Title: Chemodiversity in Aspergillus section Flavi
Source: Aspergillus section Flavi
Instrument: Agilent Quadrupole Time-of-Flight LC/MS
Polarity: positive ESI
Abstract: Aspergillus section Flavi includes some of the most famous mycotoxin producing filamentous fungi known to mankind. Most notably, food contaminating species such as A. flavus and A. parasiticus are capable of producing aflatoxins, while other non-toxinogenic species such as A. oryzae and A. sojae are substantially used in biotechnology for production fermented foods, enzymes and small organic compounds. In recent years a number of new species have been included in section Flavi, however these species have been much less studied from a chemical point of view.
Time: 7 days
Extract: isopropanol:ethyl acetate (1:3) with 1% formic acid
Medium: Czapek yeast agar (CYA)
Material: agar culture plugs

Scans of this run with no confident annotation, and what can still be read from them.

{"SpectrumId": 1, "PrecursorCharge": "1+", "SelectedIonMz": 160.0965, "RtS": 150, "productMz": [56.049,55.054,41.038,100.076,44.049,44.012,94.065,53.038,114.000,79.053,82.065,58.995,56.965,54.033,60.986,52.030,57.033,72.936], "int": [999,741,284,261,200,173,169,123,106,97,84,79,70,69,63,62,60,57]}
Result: [M+H]+ of C7H13NO3, probably C2:0 N-Acyl 5-aminovaleric acid, CC(=O)NCCCCC(=O)O. Class: Fatty Acyls. Estimated probability 0.72.
Structure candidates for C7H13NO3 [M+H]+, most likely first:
C2:0 N-Acyl 5-aminovaleric acid, CC(=O)NCCCCC(=O)O 0.72
not listed 0.28
Peaks:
41.038 C3H5+ (C4H9NO3 lost)
44.012 CH2NO+ (C6H12O2 lost)
44.049 C2H6N+ (C5H8O3 lost)
53.038 C4H5+ (C3H9NO3 lost)
54.033 C3H4N+ (C4H10O3 lost)
55.054 C4H7+ (C3H7NO3 lost)
56.049 C3H6N+ (C4H8O3 lost)
57.033 C3H5O+ (C4H9NO2 lost)
79.053 C6H7+ (CH7NO3 lost)
82.065 C5H8N+ (C2H6O3 lost)
94.065 C6H8N+ (CH6O3 lost)
100.076 C5H10NO+ (C2H4O2 lost)

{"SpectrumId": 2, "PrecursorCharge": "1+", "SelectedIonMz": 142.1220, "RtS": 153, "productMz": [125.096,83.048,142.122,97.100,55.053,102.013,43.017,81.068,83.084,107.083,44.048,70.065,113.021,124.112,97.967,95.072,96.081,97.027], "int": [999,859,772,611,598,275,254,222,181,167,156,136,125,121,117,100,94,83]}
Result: Likely formula C8H15NO ([M+H]+, ion C8H16NO+). Estimated probability 0.87.
Peaks:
43.017 C2H3O+ (C6H13N lost)
55.053 C4H7+ (C4H9NO lost)
70.065 C4H8N+ (C4H8O lost)
83.048 C5H7O+ (C3H9N lost)
96.081 C6H10N+ (C2H6O lost)
97.100 C7H13+ (CH3NO lost)
124.112 C8H14N+ (H2O lost)
125.096 C8H13O+ (NH3 lost)
142.122 C8H16NO+ precursor

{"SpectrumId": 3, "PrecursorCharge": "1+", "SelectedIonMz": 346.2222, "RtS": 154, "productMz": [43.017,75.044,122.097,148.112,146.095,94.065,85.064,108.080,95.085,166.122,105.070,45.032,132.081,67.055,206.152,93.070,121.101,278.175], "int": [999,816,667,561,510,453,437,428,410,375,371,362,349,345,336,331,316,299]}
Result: Candidate ion formulas, none certain: C17H32NO6+, score 0.76. Under C17H32NO6+: peaks explained: 278.175 C16H24NO3+, 166.122 C10H16NO+, 121.101 C9H13+, 105.070 C8H9+, 95.085 C7H11+, 93.070 C7H9+, 85.064 C5H9O+, 75.044 C3H7O2+, 67.055 C5H7+, 45.032 C2H5O+, 43.017 C2H3O+.

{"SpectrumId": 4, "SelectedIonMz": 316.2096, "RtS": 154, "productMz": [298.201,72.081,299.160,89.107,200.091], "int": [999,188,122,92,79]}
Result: Candidate ion formulas, none certain: C16H30NO5+, score 0.89. Top candidate: [M+H]+ of C16H29NO5. Under C16H30NO5+: main product ions: 298.201 C16H28NO4+, 200.091 C9H14NO4+, 72.081 C4H10N+.

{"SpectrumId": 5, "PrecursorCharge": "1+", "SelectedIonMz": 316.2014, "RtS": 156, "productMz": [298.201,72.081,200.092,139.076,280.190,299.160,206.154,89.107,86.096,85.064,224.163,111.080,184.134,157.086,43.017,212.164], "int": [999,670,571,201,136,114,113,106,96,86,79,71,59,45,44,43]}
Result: Small ions: 89.107 C4H13N2+, 86.096 C5H12N+, 72.081 C4H10N+.

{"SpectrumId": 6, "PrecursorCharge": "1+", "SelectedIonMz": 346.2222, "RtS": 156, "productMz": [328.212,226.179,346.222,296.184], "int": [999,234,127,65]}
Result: Losses from the precursor: H2O to 328.212. Candidate ion formulas, none certain: C17H32NO6+, score 0.88. Top candidate: [M+H]+ of C17H31NO6. Under C17H32NO6+: fragment formulas: 328.212 C17H30NO5+, 296.184 C16H26NO4+, 226.179 C13H24NO2+.

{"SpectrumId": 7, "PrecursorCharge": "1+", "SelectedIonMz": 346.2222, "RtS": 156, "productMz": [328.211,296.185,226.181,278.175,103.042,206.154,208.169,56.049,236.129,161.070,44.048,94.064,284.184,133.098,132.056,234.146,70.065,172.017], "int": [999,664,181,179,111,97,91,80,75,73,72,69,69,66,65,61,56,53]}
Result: Tentative composition C17H32NO6+. This spectrum alone may not be enough to confirm it. Estimated probability 0.67.
Peaks:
208.169 C13H22NO+ (C4H10O5 lost)
278.175 C16H24NO3+ (CH8O3 lost)
284.184 C15H26NO4+ (C2H6O2 lost)
296.185 C16H26NO4+ (CH6O2 lost)
328.211 C17H30NO5+ (H2O lost)

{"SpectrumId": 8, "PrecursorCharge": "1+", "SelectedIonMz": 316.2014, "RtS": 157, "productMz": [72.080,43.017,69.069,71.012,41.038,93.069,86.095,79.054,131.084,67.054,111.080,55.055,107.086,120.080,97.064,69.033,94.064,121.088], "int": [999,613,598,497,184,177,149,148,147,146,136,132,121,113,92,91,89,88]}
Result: Candidate ion formulas, none certain: C18H26N3O2+, score 0.59; C16H31NO3P+, score 0.10. Top candidate: [M+H]+ of C18H25N3O2. Under C18H26N3O2+: fragments: 131.084 C10H11+, 120.080 C8H10N+, 111.080 C7H11O+, 107.086 C8H11+, 97.064 C6H9O+, 94.064 C6H8N+, 93.069 C7H9+, 86.095 C5H12N+, 79.054 C6H7+, 72.080 C4H10N+, 71.012 C3H3O2+, 69.069 C5H9+, 69.033 C4H5O+, 67.054 C5H7+, 55.055 C4H7+, 43.017 C2H3O+, 41.038 C3H5+.
